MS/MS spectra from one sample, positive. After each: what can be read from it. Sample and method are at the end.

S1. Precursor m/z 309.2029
strong (>30%): 207.099 [C10H16NaO3+] 309.204 [C16H30NaO4+ (precursor)]
medium (5-30%): 149.094 [C8H14NaO+] 221.115 [C11H18NaO3+ (loss of C5H12O)]
weak (<5%): 82.003 95.011 163.109 166.097 167.104 195.099 291.163 291.193
-> Tentative composition C16H30NaO4+.

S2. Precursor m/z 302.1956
strong (>30%): 102.092 [C5H12NO+] 302.196 [C15H28NO5+ (precursor)]
medium (5-30%): 62.061 [C2H8NO+] 81.071 [C6H9+] 123.117 [C9H15+]
weak (<5%): 84.081 95.086 128.107 184.170 202.108
-> [M+H]+ of C15H27NO5; best candidate, uncertain: CC1(C)CC(OC(=O)CCC(=O)O)CC(C)(C)N1CCO.
Candidates for C15H27NO5 [M+H]+, with the chance of each: CC1(C)CC(OC(=O)CCC(=O)O)CC(C)(C)N1CCO, p=0.65; CC1(C)CC(O)CC(C)(C)N1CCOC(=O)CCC(=O)O, p=0.05; CCON1C(C)(C)CC(OC(=O)CCC(=O)O)CC1(C)C, p=0.04; CC(O)N1C(C)(C)CC(OC(=O)CCC(=O)O)CC1(C)C, p=0.03; something else, p=0.23

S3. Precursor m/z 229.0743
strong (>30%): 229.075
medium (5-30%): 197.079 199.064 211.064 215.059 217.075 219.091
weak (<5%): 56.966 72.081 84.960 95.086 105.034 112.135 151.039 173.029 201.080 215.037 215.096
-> Mass differences fit H2O to 211.064, CO to 201.080, CH2O to 199.064. Low-mass fragments fit 95.086 C7H11+, 72.081 C4H10N+. Formula: undetermined. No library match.

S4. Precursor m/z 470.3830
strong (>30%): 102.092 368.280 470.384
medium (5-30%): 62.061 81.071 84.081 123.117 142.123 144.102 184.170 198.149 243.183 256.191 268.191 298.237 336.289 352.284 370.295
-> Tentative formulas, best first: C27H52NO5+ 0.74. If C27H52NO5+: peaks explained: 368.280 C21H38NO4+, 256.191 C14H26NO3+, 198.149 C11H20NO2+, 184.170 C11H22NO+, 144.102 C7H14NO2+, 142.123 C8H16NO+, 123.117 C9H15+, 102.092 C5H12NO+, 84.081 C5H10N+, 81.071 C6H9+, 62.061 C2H8NO+. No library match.

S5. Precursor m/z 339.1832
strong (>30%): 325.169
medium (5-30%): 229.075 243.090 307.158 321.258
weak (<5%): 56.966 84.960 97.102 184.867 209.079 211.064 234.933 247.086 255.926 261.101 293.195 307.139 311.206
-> Mass differences fit CH4O to 307.158. Tentative formulas, best first: C18H28ClN2O2+ 0.16; C15H31O6S+ 0.14. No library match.

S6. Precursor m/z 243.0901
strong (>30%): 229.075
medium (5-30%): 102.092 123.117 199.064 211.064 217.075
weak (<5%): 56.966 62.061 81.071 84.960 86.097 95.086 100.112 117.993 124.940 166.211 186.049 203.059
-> Reads as metal adduct ion.

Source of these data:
Instrument: Q Exactive
Preparation in this study: Chemical standards in plate wells, analysed by LC-MS/MS on a Q Exactive.
Sample: material: chemical standards (plate 2); method: Q Exactive, re-run after instrument repair; run type: standard
Title: MSMS-Chooser - GNPS00002 CORRECT
